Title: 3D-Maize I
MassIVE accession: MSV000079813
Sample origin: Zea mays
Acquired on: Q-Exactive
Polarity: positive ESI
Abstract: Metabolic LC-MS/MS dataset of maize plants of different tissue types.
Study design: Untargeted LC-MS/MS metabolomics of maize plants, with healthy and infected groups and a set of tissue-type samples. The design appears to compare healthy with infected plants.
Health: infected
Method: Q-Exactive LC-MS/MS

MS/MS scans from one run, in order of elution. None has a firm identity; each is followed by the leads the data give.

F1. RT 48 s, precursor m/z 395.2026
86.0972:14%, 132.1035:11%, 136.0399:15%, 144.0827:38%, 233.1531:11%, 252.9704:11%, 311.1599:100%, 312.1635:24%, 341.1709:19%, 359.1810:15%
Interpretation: Likely formula C16H30N2O9 ([M+H]+, ion C16H31N2O9+). Class: Carboxylic acids and derivatives. Confidence 0.84.
Peak assignments: 86.0972 C5H12N+; 136.0399 C7H6NO2+; 311.1599 C15H23N2O5+; 341.1709 C16H25N2O6+; 359.1810 C16H27N2O7+

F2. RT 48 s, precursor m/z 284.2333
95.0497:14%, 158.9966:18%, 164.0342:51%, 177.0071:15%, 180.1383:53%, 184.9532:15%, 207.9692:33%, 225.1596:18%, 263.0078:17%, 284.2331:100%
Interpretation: Losses from the precursor: C3H9N to 225.1596. Low-mass fragments fit 95.0497 C6H7O+. No formula scored well. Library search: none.

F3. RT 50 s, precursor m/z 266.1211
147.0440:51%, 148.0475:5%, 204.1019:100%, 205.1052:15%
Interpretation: Likely formula C14H20NO2S ([M]+, ion C14H20NO2S+). Confidence 0.87.
Peak assignments: 147.0440 C9H7O2+; 204.1019 C12H14NO2+
Structure candidates for C14H20NO2S [M]+, most likely first: C[S+](C)CCCNC(=O)C=Cc1ccc(O)cc1 (in silico) 0.24; none of these 0.76

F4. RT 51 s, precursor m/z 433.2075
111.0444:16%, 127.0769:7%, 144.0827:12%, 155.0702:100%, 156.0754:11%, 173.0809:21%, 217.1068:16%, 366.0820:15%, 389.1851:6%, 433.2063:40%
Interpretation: Tentatively Lactone G (AA-DEG), O=C1CCCCC(=O)OCCOCCO1 (C10H16O5, [2M+H]+). This ion alone may not settle the call. Confidence 0.61.
Peak assignments: 111.0444 C6H7O2+; 155.0702 C8H11O3+; 173.0809 C8H13O4+; 217.1068 C10H17O5+; 433.2063 precursor

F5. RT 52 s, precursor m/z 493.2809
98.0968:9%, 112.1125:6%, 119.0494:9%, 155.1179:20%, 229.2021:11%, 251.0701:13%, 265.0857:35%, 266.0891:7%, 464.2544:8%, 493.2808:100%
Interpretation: Tentatively O=C1C2c3cc(ccc3OC2c2ccc(O)cc2)C2CC(O)=NCCCN1CCCCNCCCN2 or a related isomer (C28H36N4O4, [M+H]+). Class: 2-arylbenzofuran flavonoids. Confidence 0.52.
Peak assignments: 98.0968 C6H12N+; 112.1125 C7H14N+; 119.0494 C8H7O+; 155.1179 C8H15N2O+; 229.2021 C11H25N4O+; 251.0701 C16H11O3+; 265.0857 C17H13O3+; 464.2544 C27H34N3O4+; 493.2808 precursor
Structure candidates for C28H36N4O4 [M+H]+, most likely first: O=C1C2c3cc(ccc3OC2c2ccc(O)cc2)C2CC(O)=NCCCN1CCCCNCCCN2 0.35; O=C1CC2NCCCNCCCCN(CCCN1)C(=O)C=Cc1ccc(O)c(c1)Oc1ccc2cc1 0.12; O=C1CC2NCCCNCCCCN(CCCN1)C(=O)C1c3c(cccc32)OC1c1ccc(O)cc1 0.11; O=C1CC2NCCCCNCCCN(CCCN1)C(=O)C1c3cc2ccc3OC1c1ccc(O)cc1 0.06; none of these 0.36

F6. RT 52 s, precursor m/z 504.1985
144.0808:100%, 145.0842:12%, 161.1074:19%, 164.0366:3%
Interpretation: Low-mass fragments fit 161.1074 C10H13N2+, 144.0808 C10H10N+. No formula scored well. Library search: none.

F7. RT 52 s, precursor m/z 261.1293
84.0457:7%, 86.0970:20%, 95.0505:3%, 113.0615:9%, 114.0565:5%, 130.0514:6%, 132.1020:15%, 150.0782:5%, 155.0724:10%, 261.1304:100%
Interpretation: No formula scored well. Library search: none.

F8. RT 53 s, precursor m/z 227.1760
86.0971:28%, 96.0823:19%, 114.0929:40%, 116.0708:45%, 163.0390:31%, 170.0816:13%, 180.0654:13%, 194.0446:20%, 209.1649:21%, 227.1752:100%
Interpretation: Tentative composition C12H23N2O2+.
